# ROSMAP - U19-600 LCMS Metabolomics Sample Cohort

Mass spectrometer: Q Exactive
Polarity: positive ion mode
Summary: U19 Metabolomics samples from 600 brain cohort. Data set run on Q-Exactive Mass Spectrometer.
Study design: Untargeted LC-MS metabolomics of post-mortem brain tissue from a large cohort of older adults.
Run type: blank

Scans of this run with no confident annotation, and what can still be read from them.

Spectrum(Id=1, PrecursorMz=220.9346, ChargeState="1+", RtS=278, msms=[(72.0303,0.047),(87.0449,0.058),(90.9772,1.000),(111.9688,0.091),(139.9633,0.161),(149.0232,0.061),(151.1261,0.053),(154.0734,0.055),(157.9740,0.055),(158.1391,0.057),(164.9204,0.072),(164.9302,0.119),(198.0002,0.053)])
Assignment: Reads as inorganic or metal-containing ion.

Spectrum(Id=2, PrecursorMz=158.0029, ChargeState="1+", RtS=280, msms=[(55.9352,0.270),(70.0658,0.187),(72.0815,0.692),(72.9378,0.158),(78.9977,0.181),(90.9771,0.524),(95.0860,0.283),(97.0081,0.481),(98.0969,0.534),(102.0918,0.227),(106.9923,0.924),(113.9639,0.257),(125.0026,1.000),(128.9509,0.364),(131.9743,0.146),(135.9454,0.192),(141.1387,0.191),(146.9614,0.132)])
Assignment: No confident formula. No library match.

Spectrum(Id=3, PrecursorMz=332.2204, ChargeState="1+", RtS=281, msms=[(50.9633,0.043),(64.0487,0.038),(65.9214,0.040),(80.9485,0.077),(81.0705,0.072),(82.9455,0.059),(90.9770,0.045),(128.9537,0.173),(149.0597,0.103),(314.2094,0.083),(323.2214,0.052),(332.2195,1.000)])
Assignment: Ion formula probably C18H31NNaO3+. This scan alone may not settle the call.

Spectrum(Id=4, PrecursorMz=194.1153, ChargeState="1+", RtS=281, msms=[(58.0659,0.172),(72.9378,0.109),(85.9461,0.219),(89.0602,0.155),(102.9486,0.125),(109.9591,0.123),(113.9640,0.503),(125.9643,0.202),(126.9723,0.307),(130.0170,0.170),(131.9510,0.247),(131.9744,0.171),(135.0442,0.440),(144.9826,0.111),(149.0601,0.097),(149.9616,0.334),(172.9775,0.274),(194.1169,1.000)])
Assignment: Reads as inorganic or metal-containing ion. This scan alone may not settle the call.

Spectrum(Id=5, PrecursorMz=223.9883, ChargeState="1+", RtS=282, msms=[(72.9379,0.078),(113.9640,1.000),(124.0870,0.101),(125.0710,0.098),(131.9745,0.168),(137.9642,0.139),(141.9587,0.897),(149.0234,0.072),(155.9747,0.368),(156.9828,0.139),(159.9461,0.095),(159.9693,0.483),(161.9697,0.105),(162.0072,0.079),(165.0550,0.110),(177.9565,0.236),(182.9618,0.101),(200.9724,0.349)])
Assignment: Reads as inorganic or metal-containing ion.

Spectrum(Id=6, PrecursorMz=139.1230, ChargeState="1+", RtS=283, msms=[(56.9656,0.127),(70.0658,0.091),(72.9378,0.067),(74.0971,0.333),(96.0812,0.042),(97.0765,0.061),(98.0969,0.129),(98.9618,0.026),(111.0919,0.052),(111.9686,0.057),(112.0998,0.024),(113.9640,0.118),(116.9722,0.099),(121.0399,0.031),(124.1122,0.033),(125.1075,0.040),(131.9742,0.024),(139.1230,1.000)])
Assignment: Ion formula probably C8H15N2+. The call may need more than this one scan.
Peak formulas, by exact mass: m/z 70.0658 C4H8N+ (loss of C4H7N); m/z 74.0971 C4H12N+ (loss of C4H3N); m/z 96.0812 C6H10N+ (loss of C2H5N); m/z 97.0765 C5H9N2+ (loss of C3H6); m/z 98.0969 C6H12N+ (loss of C2H3N); m/z 111.0919 C6H11N2+ (loss of C2H4); m/z 125.1075 C7H13N2+ (loss of CH2); m/z 139.1230 precursor

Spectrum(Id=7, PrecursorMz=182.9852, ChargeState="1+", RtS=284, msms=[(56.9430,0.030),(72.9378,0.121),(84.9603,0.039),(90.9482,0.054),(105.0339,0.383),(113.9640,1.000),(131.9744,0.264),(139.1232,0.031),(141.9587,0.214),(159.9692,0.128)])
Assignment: Reads as inorganic or metal-containing ion.

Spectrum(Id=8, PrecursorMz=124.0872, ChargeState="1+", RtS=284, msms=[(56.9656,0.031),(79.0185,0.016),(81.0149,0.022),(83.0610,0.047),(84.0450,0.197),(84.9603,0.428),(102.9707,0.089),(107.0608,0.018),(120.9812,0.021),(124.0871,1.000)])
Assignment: Ion formula probably C6H10N3+. This scan alone may not settle the call.
